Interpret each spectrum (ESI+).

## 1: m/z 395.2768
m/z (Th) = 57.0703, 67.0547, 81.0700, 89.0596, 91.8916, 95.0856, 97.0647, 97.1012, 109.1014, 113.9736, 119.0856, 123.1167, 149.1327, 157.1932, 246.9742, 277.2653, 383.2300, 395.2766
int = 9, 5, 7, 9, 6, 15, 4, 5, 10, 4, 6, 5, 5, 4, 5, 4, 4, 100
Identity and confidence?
Ion C21H40NaO5+, likely [M+Na]+ of C21H40O5; structure open. Another ion of the same compound would help confirm this. Elutes at 5.6 min.
Annotated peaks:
  57.0703 C4H9+
  67.0547 C5H7+
  81.0700 C6H9+
  95.0856 C7H11+
  97.0647 C6H9O+
  97.1012 C7H13+
  109.1014 C8H13+
  119.0856 C9H11+
  123.1167 C9H15+
  149.1327 C11H17+
  395.2766 C21H40NaO5+ precursor

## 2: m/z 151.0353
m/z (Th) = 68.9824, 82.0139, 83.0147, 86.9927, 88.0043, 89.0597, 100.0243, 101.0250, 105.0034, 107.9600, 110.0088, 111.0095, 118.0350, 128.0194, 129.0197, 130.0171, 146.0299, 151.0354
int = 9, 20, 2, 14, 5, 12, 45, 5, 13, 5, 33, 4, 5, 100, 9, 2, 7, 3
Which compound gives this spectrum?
Reads as magnesium adduct ion (MgC5H7N2O2+). Elutes at 5.7 min.

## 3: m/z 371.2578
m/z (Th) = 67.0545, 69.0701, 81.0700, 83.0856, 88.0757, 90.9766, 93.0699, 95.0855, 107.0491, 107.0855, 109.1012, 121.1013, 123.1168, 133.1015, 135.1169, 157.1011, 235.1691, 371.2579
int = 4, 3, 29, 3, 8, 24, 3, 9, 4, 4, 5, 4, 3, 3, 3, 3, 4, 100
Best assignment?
Ion formula probably C24H35O3+. Elutes at 5.8 min.
Possible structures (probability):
  3-oxochola-4,6-dien-24-oate, CC(CCC(=O)O)C1CCC2C3C=CC4=CC(=O)CCC4(C)C3CCC12C as [M+H]+, p=0.13
  CC(CCC(=O)O)C1CCC2C3C(=O)C=C4C=CCCC4(C)C3CCC12C as [M+H]+ (in silico), p=0.06
  CC12CCC(O)CC1=CC(=O)C1C2CCC2(C)C1CC(O)C2C1=CCCC1 as [M+H]+, p=0.04
  3beta-Hydroxy-7-oxochol-5-en-24-oic Acid, CC(CCC(=O)O)C1CCC2C3C(=O)C=C4CC(O)CCC4(C)C3CCC12C as [M+H-H2O]+, p=0.04
  not listed, p=0.73
Annotated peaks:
  67.0545 C5H7+
  69.0701 C5H9+
  81.0700 C6H9+
  83.0856 C6H11+
  93.0699 C7H9+
  95.0855 C7H11+
  107.0491 C7H7O+
  107.0855 C8H11+
  109.1012 C8H13+
  121.1013 C9H13+
  123.1168 C9H15+
  133.1015 C10H13+
  135.1169 C10H15+
  157.1011 C12H13+
  235.1691 C15H23O2+
  371.2579 C24H35O3+ precursor

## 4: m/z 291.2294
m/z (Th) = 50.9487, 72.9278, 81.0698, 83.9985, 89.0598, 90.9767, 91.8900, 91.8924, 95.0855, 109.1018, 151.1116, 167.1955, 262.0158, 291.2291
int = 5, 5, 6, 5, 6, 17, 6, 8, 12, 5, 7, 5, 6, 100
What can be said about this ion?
Ion formula C17H32NaO2+; adduct and structure open. Another ion of the same compound would help confirm this. Elutes at 5.7 min.

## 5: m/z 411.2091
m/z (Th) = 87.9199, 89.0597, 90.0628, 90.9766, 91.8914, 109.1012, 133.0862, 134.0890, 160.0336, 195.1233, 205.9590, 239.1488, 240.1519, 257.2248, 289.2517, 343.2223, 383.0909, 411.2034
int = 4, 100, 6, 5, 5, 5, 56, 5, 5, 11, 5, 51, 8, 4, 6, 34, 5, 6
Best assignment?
Fragments with one fitting formula: 133.0862 C6H13O3+, 89.0597 C4H9O2+. Elutes at 5.6 min.

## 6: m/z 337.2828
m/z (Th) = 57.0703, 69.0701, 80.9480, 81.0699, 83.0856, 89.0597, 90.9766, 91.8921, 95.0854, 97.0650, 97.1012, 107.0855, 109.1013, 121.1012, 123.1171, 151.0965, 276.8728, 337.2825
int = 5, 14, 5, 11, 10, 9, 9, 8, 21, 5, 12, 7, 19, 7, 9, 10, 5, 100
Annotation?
Fragments with one fitting formula: 123.1171 C9H15+, 121.1012 C9H13+, 109.1013 C8H13+, 107.0855 C8H11+, 97.1012 C7H13+, 97.0650 C6H9O+, 95.0854 C7H11+, 89.0597 C4H9O2+, 83.0856 C6H11+, 81.0699 C6H9+, 69.0701 C5H9+, 57.0703 C4H9+. Elutes at 5.7 min.

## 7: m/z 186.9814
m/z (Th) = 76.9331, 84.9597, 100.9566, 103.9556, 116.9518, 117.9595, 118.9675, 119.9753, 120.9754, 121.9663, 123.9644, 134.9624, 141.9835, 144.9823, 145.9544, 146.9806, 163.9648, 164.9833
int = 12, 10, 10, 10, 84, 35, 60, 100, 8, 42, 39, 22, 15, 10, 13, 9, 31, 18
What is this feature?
Reads as inorganic or metal-containing ion. Elutes at 5.7 min.

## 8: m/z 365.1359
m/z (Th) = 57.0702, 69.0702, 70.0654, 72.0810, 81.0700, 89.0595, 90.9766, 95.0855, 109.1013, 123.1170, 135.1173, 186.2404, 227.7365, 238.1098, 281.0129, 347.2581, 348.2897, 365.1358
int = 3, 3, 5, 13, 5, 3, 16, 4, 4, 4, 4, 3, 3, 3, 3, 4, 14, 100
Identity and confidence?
Fragments with one fitting formula: 135.1173 C10H15+, 123.1170 C9H15+, 109.1013 C8H13+, 95.0855 C7H11+, 89.0595 C4H9O2+, 81.0700 C6H9+, 72.0810 C4H10N+, 70.0654 C4H8N+, 69.0702 C5H9+, 57.0702 C4H9+. Elutes at 5.6 min.

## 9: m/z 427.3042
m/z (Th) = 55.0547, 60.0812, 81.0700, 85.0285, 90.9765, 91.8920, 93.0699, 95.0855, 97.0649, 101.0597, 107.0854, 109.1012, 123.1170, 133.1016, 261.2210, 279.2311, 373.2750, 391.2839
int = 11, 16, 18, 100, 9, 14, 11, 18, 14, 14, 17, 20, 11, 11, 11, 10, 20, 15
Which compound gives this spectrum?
Precursor loses 2 H2O to 391.2839. Fragments with one fitting formula: 133.1016 C10H13+, 123.1170 C9H15+, 109.1012 C8H13+, 107.0854 C8H11+, 101.0597 C5H9O2+, 97.0649 C6H9O+, 95.0855 C7H11+, 93.0699 C7H9+, 85.0285 C4H5O2+, 81.0700 C6H9+, 60.0812 C3H10N+, 55.0547 C4H7+. Elutes at 5.6 min.

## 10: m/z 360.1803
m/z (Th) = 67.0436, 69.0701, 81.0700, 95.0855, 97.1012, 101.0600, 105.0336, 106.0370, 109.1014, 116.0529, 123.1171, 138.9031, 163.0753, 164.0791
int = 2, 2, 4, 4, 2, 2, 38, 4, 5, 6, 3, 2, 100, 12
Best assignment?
Tentatively Di(propylene glycol) dibenzoate, CC(COCC(C)OC(=O)c1ccccc1)OC(=O)c1ccccc1 (C20H22O5, [M+NH4]+). Class: Benzene and substituted derivatives. Elutes at 5.7 min.
Possible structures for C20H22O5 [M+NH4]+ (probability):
  Di(propylene glycol) dibenzoate, CC(COCC(C)OC(=O)c1ccccc1)OC(=O)c1ccccc1, p=0.62
  2-(2-benzoyloxypropoxy)propyl benzoate, CC(COC(=O)c1ccccc1)OCC(C)OC(=O)c1ccccc1, p=0.14
  2-(1-benzoyloxypropan-2-yloxy)propyl benzoate, CC(COC(=O)c1ccccc1)OC(C)COC(=O)c1ccccc1, p=0.06
  3-(3-benzoyloxypropoxy)propyl benzoate, O=C(OCCCOCCCOC(=O)c1ccccc1)c1ccccc1, p=0.04
  not listed, p=0.14
Annotated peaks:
  81.0700 C6H9+
  95.0855 C7H11+
  105.0336 C7H5O+
  109.1014 C8H13+
  163.0753 C10H11O2+

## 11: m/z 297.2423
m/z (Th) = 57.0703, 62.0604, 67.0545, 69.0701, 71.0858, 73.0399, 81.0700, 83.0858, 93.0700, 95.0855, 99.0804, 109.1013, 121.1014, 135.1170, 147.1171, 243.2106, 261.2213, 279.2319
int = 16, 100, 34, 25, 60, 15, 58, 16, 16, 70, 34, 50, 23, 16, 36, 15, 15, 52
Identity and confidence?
Ion formula C18H33O3+; adduct and structure open. Elutes at 5.8 min.
Annotated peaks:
  57.0703 C4H9+
  67.0545 C5H7+
  69.0701 C5H9+
  71.0858 C5H11+
  81.0700 C6H9+
  83.0858 C6H11+
  93.0700 C7H9+
  95.0855 C7H11+
  99.0804 C6H11O+
  109.1013 C8H13+
  121.1014 C9H13+
  135.1170 C10H15+
  147.1171 C11H15+
  243.2106 C18H27+ (loss of 3 H2O)
  261.2213 C18H29O+ (loss of 2 H2O)
  279.2319 C18H31O2+ (loss of H2O)

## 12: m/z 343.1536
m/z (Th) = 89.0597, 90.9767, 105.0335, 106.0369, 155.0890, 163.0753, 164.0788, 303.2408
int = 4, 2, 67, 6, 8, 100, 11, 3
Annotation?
Tentatively Di(propylene glycol) dibenzoate, CC(COCC(C)OC(=O)c1ccccc1)OC(=O)c1ccccc1 (C20H22O5, [M+H]+). Elutes at 5.6 min.
Possible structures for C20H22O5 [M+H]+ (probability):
  Di(propylene glycol) dibenzoate, CC(COCC(C)OC(=O)c1ccccc1)OC(=O)c1ccccc1, p=0.60
  2-(2-benzoyloxypropoxy)propyl benzoate, CC(COC(=O)c1ccccc1)OCC(C)OC(=O)c1ccccc1, p=0.11
  3-(3-benzoyloxypropoxy)propyl benzoate, O=C(OCCCOCCCOC(=O)c1ccccc1)c1ccccc1, p=0.10
  2-(1-benzoyloxypropan-2-yloxy)propyl benzoate, CC(COC(=O)c1ccccc1)OC(C)COC(=O)c1ccccc1, p=0.09
  not listed, p=0.10
Annotated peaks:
  105.0335 C7H5O+
  163.0753 C10H11O2+

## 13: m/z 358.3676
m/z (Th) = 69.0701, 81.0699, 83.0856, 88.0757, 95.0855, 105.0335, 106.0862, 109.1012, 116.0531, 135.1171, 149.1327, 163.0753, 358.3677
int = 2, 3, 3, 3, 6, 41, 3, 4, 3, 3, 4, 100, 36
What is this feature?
Ion formula C22H48NO2+; adduct and structure open. Elutes at 5.6 min.

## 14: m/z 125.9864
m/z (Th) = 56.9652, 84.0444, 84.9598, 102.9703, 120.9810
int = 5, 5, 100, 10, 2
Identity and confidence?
Reads as calcium adduct ion (CaC3H4NO2+). Elutes at 5.6 min.

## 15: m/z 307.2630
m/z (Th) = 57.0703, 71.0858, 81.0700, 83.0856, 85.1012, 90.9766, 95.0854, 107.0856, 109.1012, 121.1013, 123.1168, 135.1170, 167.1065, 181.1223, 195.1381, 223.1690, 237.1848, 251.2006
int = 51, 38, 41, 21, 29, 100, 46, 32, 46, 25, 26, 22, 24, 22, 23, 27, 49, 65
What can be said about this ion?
Ion formula C20H35O2+; adduct and structure open. Elutes at 5.7 min.
Annotated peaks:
  57.0703 C4H9+
  71.0858 C5H11+
  81.0700 C6H9+
  83.0856 C6H11+
  85.1012 C6H13+
  95.0854 C7H11+
  107.0856 C8H11+
  109.1012 C8H13+
  121.1013 C9H13+
  123.1168 C9H15+
  135.1170 C10H15+
  167.1065 C10H15O2+
  181.1223 C11H17O2+
  195.1381 C12H19O2+
  223.1690 C14H23O2+ (loss of C6H12)
  237.1848 C15H25O2+ (loss of C5H10)
  251.2006 C16H27O2+ (loss of C4H8)

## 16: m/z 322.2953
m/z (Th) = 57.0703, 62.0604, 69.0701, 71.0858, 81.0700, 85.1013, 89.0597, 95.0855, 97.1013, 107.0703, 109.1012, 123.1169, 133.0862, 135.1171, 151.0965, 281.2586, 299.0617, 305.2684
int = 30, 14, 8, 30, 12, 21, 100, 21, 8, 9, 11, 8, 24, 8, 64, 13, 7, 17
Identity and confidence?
[M+NH4]+ of C17H36O4; a weak lead is 2-[2-(2-undecoxyethoxy)ethoxy]ethanol, CCCCCCCCCCCOCCOCCOCCO or something close to it. Elutes at 5.7 min.
Possible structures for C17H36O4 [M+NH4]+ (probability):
  2-[2-(2-undecoxyethoxy)ethoxy]ethanol, CCCCCCCCCCCOCCOCCOCCO, p=0.69
  not listed, p=0.31
Annotated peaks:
  57.0703 C4H9+
  69.0701 C5H9+
  71.0858 C5H11+
  81.0700 C6H9+
  85.1013 C6H13+
  95.0855 C7H11+
  97.1013 C7H13+
  107.0703 C4H11O3+
  109.1012 C8H13+
  123.1169 C9H15+
  135.1171 C10H15+
  151.0965 C6H15O4+
  305.2684 C17H37O4+ (loss of NH3)

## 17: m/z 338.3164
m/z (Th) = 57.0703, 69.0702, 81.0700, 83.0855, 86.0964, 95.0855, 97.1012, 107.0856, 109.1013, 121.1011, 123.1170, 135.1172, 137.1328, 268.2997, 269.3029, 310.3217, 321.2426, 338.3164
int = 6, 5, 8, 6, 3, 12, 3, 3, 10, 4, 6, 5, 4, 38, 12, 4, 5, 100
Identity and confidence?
Ion formula probably C20H40N3O+. Elutes at 5.6 min.
Annotated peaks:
  57.0703 C4H9+
  69.0702 C5H9+
  81.0700 C6H9+
  83.0855 C6H11+
  86.0964 C5H12N+
  95.0855 C7H11+
  97.1012 C7H13+
  107.0856 C8H11+
  109.1013 C8H13+
  121.1011 C9H13+
  123.1170 C9H15+
  135.1172 C10H15+
  137.1328 C10H17+
  268.2997 C18H38N+ (loss of C2H2N2O)
  310.3217 C19H40N3+ (loss of CO)
  338.3164 C20H40N3O+ precursor

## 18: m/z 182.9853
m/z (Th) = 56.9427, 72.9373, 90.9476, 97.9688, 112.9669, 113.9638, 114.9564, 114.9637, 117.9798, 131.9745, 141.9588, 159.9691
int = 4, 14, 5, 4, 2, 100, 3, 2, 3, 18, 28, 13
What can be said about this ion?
Reads as inorganic or metal-containing ion. Elutes at 5.8 min.

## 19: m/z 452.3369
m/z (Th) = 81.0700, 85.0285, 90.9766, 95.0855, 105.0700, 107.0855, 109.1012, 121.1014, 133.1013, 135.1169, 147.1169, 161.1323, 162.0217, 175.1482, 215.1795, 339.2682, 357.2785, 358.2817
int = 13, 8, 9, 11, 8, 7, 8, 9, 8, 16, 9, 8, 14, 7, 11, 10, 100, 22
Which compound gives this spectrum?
[M+NH4]+ of C26H42O5; a weak lead is CC(=O)OC1CC2CC(O)CCC2(C)C2CCC3(C)C(C(C)CCC(=O)O)CCC3C12 or something close to it. Elutes at 5.7 min.
Possible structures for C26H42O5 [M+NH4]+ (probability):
  CC(=O)OC1CCC2(C)C(CCC3C2CC(O)C2(C)C(C(C)CCC(=O)O)CCC32)C1, p=0.25
  CC(=O)OC1CCC2(C)C(C1)CC(O)C1C2CCC2(C)C(C(C)CCC(=O)O)CCC12, p=0.13
  CC(=O)OC1CC2CC(O)CCC2(C)C2CCC3(C)C(C(C)CCC(=O)O)CCC3C12, p=0.13
  CC(=O)OC1CC2C(CCC3CC(O)CCC32C)C2CCC(C(C)CCC(=O)O)C12C, p=0.07
  not listed, p=0.42
Annotated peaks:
  81.0700 C6H9+
  85.0285 C4H5O2+
  95.0855 C7H11+
  105.0700 C8H9+
  107.0855 C8H11+
  109.1012 C8H13+
  121.1014 C9H13+
  133.1013 C10H13+
  135.1169 C10H15+
  147.1169 C11H15+
  161.1323 C12H17+
  175.1482 C13H19+
  215.1795 C16H23+
  339.2682 C24H35O+
  357.2785 C24H37O2+ (loss of C2H9NO3)

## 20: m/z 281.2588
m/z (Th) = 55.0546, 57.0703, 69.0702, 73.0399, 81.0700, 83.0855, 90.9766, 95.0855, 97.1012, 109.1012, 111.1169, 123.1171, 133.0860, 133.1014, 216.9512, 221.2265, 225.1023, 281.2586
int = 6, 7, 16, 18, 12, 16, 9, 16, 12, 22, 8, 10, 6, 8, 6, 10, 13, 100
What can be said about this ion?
Fragments with one fitting formula: 123.1171 C9H15+, 111.1169 C8H15+, 109.1012 C8H13+, 97.1012 C7H13+, 95.0855 C7H11+, 83.0855 C6H11+, 81.0700 C6H9+, 73.0399 C2H5N2O+, 69.0702 C5H9+, 57.0703 C4H9+, 55.0546 C4H7+. Elutes at 5.6 min.

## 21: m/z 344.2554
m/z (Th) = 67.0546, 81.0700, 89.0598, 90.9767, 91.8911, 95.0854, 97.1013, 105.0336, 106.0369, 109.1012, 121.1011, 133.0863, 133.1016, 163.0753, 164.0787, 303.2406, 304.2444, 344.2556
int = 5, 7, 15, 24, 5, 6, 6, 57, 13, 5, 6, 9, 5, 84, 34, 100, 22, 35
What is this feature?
Ion formula C20H35NNaO2+; adduct and structure open. Another ion of the same compound would help confirm this. Elutes at 5.6 min.

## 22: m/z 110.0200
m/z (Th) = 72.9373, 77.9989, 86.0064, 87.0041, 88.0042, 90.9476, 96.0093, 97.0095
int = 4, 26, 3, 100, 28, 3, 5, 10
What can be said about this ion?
Reads as magnesium adduct ion (MgC2H4N3O+). Elutes at 5.7 min.

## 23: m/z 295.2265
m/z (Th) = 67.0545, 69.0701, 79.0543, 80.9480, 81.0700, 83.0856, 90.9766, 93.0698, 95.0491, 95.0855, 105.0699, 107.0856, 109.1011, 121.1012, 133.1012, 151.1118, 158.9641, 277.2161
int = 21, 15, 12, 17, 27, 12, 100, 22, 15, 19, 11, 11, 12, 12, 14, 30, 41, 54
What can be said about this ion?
Ion C18H31O3+, likely [M+H]+ of C18H30O3; structure open. Elutes at 5.6 min.
Annotated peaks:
  67.0545 C5H7+
  69.0701 C5H9+
  79.0543 C6H7+
  81.0700 C6H9+
  83.0856 C6H11+
  93.0698 C7H9+
  95.0491 C6H7O+
  95.0855 C7H11+
  105.0699 C8H9+
  107.0856 C8H11+
  109.1011 C8H13+
  121.1012 C9H13+
  133.1012 C10H13+
  151.1118 C10H15O+
  277.2161 C18H29O2+ (loss of H2O)

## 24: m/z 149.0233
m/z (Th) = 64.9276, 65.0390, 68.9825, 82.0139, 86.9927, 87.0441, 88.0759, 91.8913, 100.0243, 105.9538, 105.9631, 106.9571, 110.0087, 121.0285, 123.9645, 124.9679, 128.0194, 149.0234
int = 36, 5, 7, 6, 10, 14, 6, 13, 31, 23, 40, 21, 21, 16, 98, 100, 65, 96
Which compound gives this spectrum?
Ion formula probably C8H5O3+. May be an in-source fragment. Much of the strong signal is not assigned to this ion. Elutes at 5.8 min.

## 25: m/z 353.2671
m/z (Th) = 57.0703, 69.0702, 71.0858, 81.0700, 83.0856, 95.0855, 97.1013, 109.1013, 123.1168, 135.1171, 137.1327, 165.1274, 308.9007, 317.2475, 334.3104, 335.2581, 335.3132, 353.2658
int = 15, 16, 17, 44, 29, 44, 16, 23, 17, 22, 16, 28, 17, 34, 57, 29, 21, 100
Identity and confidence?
Precursor loses H2O to 335.2581, 2 H2O to 317.2475. Fragments with one fitting formula: 165.1274 C11H17O+, 137.1327 C10H17+, 135.1171 C10H15+, 123.1168 C9H15+, 109.1013 C8H13+, 97.1013 C7H13+, 95.0855 C7H11+, 83.0856 C6H11+, 81.0700 C6H9+, 71.0858 C5H11+, 69.0702 C5H9+, 57.0703 C4H9+. Elutes at 5.7 min.

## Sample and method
Organism or sample type: Homo sapiens
MS platform: Q Exactive
Study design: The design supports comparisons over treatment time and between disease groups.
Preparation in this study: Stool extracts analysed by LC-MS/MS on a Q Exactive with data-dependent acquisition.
Sample: clinical group: ulcerative colitis; material: feces; time: week 14
Dataset: Untargeted Metabolomics Samples UCSD
Repository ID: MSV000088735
